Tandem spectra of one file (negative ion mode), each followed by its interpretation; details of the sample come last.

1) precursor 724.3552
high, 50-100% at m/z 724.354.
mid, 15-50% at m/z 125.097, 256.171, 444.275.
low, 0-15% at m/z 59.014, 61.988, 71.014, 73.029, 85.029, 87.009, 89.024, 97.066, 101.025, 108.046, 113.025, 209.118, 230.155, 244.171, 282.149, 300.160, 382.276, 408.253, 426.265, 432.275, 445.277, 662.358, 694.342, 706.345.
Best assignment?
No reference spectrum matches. Formula candidates: C36H54NO14-, score 0.83. Precursor loses H2O to 706.345. By mass alone: 113.025 C5H5O3-, 101.025 C4H5O3-, 89.024 C3H5O3-, 71.014 C3H3O2-, 59.014 C2H3O2-. CE 27.5.

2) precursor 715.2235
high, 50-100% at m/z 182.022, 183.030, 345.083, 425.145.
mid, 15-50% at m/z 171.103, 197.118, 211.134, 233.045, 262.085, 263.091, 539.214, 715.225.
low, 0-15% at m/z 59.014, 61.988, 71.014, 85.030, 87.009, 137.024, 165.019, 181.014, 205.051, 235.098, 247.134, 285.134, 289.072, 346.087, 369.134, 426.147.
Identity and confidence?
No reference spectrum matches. Formula: undetermined. By mass alone: 87.009 C3H3O3-, 85.030 C4H5O2-, 71.014 C3H3O2-, 59.014 C2H3O2-. CE 27.5.

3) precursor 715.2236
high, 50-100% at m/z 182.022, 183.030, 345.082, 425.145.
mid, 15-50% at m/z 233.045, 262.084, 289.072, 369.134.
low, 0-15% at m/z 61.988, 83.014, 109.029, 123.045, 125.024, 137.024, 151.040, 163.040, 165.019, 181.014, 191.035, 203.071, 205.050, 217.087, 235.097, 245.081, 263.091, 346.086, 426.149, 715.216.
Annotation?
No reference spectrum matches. Formula: undetermined. By mass alone: 123.045 C7H7O2-, 83.014 C4H3O2-. CE 27.5.

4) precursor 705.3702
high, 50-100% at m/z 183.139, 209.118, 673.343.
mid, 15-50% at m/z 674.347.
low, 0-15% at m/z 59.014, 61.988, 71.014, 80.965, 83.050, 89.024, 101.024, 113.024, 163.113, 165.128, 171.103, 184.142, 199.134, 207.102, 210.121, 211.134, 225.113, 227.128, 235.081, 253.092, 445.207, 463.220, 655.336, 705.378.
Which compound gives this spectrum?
Tentative composition C34H57O15-. CE 27.5.

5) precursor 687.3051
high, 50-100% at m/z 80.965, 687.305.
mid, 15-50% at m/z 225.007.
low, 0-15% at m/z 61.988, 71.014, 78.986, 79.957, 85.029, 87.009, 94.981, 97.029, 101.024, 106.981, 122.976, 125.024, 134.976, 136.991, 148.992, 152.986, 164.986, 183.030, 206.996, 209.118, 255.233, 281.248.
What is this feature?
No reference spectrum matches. Formula candidates: C33H51O13S-, score 0.26. By mass alone: 71.014 C3H3O2-. CE 27.5.

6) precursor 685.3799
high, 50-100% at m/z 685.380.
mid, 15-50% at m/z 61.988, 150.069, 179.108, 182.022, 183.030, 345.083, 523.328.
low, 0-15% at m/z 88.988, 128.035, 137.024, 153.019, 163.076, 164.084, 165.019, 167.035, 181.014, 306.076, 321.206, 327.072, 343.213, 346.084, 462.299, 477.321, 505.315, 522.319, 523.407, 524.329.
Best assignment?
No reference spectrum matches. Formula: undetermined. Precursor loses C6H10O5 to 523.328. By mass alone: 128.035 C5H6NO3-. CE 27.5.

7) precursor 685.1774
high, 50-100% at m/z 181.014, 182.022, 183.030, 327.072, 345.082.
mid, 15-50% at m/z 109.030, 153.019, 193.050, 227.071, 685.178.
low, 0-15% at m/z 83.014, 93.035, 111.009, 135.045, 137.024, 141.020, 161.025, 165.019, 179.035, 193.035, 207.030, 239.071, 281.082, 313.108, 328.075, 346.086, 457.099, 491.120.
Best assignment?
Tentative composition C33H33O16-. CE 27.5.

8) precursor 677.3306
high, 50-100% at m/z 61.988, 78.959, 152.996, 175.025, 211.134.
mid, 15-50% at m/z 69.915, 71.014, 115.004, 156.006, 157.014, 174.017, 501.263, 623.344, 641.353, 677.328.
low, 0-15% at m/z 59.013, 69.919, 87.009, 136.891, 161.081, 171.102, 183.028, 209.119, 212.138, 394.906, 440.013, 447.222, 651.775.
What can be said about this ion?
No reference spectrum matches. Formula: undetermined. Precursor loses HCl to 641.353. By mass alone: 115.004 C4H3O4-, 87.009 C3H3O3-, 71.014 C3H3O2-, 59.013 C2H3O2-. CE 27.5.

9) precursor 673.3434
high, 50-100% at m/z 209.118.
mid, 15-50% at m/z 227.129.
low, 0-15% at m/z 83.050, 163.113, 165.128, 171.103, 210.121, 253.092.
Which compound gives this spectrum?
Likely the lipid MGDG 24:4;O4 (C33H54O14, [M-H]-). CE 27.5.

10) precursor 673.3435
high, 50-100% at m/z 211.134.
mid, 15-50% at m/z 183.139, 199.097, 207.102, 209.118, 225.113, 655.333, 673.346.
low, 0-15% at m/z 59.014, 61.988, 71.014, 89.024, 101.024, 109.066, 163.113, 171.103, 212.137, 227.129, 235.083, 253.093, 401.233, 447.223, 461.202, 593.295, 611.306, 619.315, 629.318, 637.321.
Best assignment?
Likely formula C33H54O14 ([M-H]-, ion C33H53O14-). CE 27.5.

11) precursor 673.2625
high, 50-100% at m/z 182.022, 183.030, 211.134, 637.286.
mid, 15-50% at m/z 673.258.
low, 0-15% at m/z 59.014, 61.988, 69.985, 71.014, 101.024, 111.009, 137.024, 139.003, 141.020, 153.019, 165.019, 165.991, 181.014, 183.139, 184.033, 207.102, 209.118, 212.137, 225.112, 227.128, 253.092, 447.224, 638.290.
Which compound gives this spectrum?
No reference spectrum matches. Formula: undetermined. Precursor loses HCl to 637.286. By mass alone: 71.014 C3H3O2-. CE 27.5.

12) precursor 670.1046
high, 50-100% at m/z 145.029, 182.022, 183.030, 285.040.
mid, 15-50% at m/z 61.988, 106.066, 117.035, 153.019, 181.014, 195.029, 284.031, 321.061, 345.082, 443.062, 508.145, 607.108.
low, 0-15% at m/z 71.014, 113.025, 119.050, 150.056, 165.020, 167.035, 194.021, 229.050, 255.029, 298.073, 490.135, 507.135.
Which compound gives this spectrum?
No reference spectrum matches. Formula: undetermined. By mass alone: 113.025 C5H5O3-, 106.066 C7H8N-, 71.014 C3H3O2-. CE 27.5.

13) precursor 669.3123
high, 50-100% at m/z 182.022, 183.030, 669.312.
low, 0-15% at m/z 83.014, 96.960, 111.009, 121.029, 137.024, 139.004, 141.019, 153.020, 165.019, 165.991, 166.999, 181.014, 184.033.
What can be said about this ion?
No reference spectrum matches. Formula candidates: C33H49O14-, score 0.83. If right, neutral C33H50O14, [M-H]-. CE 27.5.

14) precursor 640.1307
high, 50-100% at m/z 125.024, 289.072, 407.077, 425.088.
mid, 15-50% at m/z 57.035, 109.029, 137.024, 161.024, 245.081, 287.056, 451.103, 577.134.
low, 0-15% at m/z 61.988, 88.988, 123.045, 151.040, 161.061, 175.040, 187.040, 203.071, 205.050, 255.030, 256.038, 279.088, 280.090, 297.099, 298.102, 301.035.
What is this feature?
Tentative composition C30H26NO15-. CE 27.5.

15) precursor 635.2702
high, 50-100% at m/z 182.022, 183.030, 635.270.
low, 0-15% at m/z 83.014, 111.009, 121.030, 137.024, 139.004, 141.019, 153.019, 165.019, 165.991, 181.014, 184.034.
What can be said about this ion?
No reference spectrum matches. Formula candidates: C32H43O13-, score 0.79. If right, neutral C32H44O13, [M-H]-. CE 27.5.

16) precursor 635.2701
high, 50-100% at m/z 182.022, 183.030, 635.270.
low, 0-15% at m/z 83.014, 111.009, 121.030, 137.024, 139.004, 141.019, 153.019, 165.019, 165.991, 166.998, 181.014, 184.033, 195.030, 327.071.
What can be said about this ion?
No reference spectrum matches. Formula candidates: C32H43O13-, score 0.78. If right, neutral C32H44O13, [M-H]-. CE 27.5.

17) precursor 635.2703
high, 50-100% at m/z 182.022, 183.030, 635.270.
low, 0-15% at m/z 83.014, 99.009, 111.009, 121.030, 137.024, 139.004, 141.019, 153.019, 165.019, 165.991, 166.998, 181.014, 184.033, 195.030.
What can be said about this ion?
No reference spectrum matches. Formula candidates: C32H43O13-, score 0.79. If right, neutral C32H44O13, [M-H]-. CE 27.5.

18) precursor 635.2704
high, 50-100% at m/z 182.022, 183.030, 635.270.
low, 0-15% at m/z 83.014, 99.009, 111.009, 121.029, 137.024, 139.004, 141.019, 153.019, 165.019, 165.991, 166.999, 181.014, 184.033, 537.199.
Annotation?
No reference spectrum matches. Formula candidates: C32H43O13-, score 0.83. If right, neutral C32H44O13, [M-H]-. CE 27.5.

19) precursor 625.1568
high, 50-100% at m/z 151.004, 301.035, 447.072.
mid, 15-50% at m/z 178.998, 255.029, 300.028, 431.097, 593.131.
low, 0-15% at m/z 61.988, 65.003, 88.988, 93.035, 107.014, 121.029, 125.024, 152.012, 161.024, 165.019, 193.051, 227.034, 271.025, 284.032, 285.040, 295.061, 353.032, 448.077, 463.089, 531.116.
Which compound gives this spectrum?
Tentative composition C31H29O14-. CE 27.5.

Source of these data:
Organism listed for the study: Pleuropterus multiflorus
Instrument: Q Exactive
Study: Reference metabolome of Pleuropterus multiflorus, several tissues, redundant spectra removed
